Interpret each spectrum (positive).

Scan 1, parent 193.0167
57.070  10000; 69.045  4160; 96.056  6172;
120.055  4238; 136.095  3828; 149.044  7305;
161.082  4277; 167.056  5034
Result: Likely magnesium adduct ion: MgC8H9O2S+. This scan alone may not settle the call. Retention time: 16.0 min.

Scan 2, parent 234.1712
57.071  3110 [C4H9+]; 95.060  1587 [C5H7N2+]; 96.056  641 [C4H6N3+];
137.082  6553 [C6H9N4+]; 161.082  10000 [C8H9N4+]; 178.108  2986 [C8H12N5+];
211.027  1538; 219.136  546; 227.022  2671;
234.170  1520 [C12H20N5+ precursor]
Result: Likely formula C12H19N5 ([M+H]+, ion C12H20N5+). Retention time: 15.9 min.

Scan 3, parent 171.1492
55.055  1127 [C4H7+]; 69.070  312; 72.045  7969 [C3H6NO+];
83.086  2646 [C6H11+]; 89.071  10000 [C3H9N2O+]; 96.937  235;
123.035  206; 157.877  209; 171.149  7959 [C9H19N2O+ precursor]
Result: Likely formula C9H18N2O ([M+H]+, ion C9H19N2O+). Retention time: 16.0 min.
Candidates for C9H18N2O [M+H]+, with the chance of each: 3-Cyclohexyl-1,1-dimethylurea, CN(C)C(=O)NC1CCCCC1 19%; other 81%

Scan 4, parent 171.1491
55.055  1062 [C4H7+]; 69.070  314; 72.045  8394 [C3H6NO+];
83.086  2625 [C6H11+]; 89.071  10000 [C3H9N2O+]; 125.059  213;
128.978  209; 137.951  211; 157.014  216;
167.183  211; 168.192  207; 171.149  8389 [C9H19N2O+ precursor]
Result: Likely formula C9H18N2O ([M+H]+, ion C9H19N2O+). Retention time: 15.5 min.
Candidates for C9H18N2O [M+H]+, with the chance of each: 3-Cyclohexyl-1,1-dimethylurea, CN(C)C(=O)NC1CCCCC1 19%; other 81%

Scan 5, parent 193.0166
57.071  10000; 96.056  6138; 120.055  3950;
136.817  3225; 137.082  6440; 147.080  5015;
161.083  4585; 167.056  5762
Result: Likely magnesium adduct ion: MgC8H9O2S+. This scan alone may not settle the call. Retention time: 15.2 min.

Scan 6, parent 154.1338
57.045  10000 [C2H5N2+]; 57.071  1631 [C4H9+]; 71.061  267;
96.081  209; 98.072  4822 [C4H8N3+]; 113.107  570 [C6H13N2+];
154.134  2827 [C8H16N3+ precursor]
Result: Likely formula C8H15N3 ([M+H]+, ion C8H16N3+). Retention time: 15.0 min.

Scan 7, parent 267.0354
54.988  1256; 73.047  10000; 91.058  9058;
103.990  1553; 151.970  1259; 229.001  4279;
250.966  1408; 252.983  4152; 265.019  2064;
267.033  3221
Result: Likely iron adduct ion: FeC8H19O4S+. This scan alone may not settle the call. Retention time: 15.9 min.

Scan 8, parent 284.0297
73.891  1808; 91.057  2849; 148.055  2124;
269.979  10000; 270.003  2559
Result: Reads as inorganic or metal-containing ion. This scan alone may not settle the call. Retention time: 14.9 min.

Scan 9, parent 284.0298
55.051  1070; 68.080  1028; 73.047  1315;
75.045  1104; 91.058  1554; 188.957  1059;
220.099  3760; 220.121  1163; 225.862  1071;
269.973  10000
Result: Reads as inorganic or metal-containing ion. This scan alone may not settle the call. Retention time: 15.4 min.

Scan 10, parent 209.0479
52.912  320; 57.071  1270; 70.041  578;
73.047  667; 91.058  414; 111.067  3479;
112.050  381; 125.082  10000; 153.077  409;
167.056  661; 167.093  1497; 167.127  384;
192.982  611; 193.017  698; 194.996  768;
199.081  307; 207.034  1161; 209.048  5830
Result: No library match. No confident formula. Small ions: 111.067 C4H7N4+, 70.041 C2H4N3+. Retention time: 15.3 min.

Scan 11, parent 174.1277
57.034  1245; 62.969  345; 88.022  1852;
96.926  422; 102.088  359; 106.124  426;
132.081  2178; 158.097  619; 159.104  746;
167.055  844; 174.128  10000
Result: Ion formula C12H16N+; adduct and structure open. Retention time: 15.4 min.

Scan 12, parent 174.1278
57.034  547; 67.915  317; 88.022  2445;
98.996  351; 118.065  692 [C8H8N+]; 132.081  2020 [C9H10N+];
145.088  710 [C10H11N+•]; 159.104  823 [C11H13N+•]; 167.055  410;
174.128  10000 [C12H16N+ precursor]
Result: Tentatively 2,2,4-Trimethyl-1,2-dihydroquinoline, CC1=CC(C)(C)Nc2ccccc21 (C12H15N, [M+H]+). Retention time: 15.9 min.
Candidates for C12H15N [M+H]+, with the chance of each: 2,2,4-Trimethyl-1,2-dihydroquinoline, CC1=CC(C)(C)Nc2ccccc21 70%; other 30%

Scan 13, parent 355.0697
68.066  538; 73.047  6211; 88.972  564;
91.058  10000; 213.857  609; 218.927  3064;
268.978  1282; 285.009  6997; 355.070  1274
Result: Reads as siloxane background ion. Retention time: 15.3 min.

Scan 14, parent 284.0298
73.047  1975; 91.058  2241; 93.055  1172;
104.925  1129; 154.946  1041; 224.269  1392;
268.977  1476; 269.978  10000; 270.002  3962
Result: Reads as inorganic or metal-containing ion. This scan alone may not settle the call. Retention time: 15.8 min.

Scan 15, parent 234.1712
57.071  3264 [C4H9+]; 68.050  560 [C4H6N+]; 69.046  429 [C3H5N2+];
88.022  340; 95.061  1722 [C5H7N2+]; 96.045  204;
96.056  606 [C4H6N3+]; 98.097  641 [C6H12N+]; 120.056  660 [C6H6N3+];
137.082  7881 [C6H9N4+]; 161.082  10000 [C8H9N4+]; 178.108  3660 [C8H12N5+];
179.092  933; 193.145  453 [C10H17N4+]; 211.027  704;
227.022  922; 234.171  2566 [C12H20N5+ precursor]
Result: Likely formula C12H19N5 ([M+H]+, ion C12H20N5+). Retention time: 14.9 min.

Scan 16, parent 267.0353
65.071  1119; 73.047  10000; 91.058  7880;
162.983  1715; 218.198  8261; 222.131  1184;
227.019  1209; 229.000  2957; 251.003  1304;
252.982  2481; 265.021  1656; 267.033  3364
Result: Likely iron adduct ion: FeC8H19O4S+. This scan alone may not settle the call. Retention time: 15.2 min.

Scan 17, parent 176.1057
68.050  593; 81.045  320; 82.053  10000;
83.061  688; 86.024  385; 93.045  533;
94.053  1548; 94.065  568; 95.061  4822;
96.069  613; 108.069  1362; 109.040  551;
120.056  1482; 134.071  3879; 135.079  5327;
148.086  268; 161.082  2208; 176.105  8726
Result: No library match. No confident formula. Small ions: 161.082 C8H9N4+, 134.071 C7H8N3+, 120.056 C6H6N3+, 94.065 C6H8N+, 68.050 C4H6N+. Retention time: 14.8 min.

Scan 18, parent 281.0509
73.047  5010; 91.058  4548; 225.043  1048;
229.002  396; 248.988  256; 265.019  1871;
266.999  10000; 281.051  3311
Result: Reads as siloxane background ion. Retention time: 15.8 min.

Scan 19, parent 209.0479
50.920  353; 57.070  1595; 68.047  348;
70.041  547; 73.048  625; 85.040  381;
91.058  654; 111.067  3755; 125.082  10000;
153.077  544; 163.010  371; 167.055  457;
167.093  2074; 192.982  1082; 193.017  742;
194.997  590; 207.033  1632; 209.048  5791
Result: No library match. No confident formula. Small ions: 111.067 C4H7N4+, 57.070 C4H9+. Retention time: 16.0 min.

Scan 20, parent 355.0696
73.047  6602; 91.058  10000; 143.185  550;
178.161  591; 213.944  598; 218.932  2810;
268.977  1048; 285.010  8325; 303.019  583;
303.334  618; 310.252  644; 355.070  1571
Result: Reads as siloxane background ion. Retention time: 15.7 min.

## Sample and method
Source given for the study: environmental samples
Instrument: Q Exactive
Study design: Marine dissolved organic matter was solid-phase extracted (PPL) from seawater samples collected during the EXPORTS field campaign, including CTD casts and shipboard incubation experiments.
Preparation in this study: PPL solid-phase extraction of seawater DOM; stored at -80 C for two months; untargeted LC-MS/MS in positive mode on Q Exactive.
Setting: CTD cast seawater
Material: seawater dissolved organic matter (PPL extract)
Method: LC-MS/MS positive mode, Q Exactive
Project: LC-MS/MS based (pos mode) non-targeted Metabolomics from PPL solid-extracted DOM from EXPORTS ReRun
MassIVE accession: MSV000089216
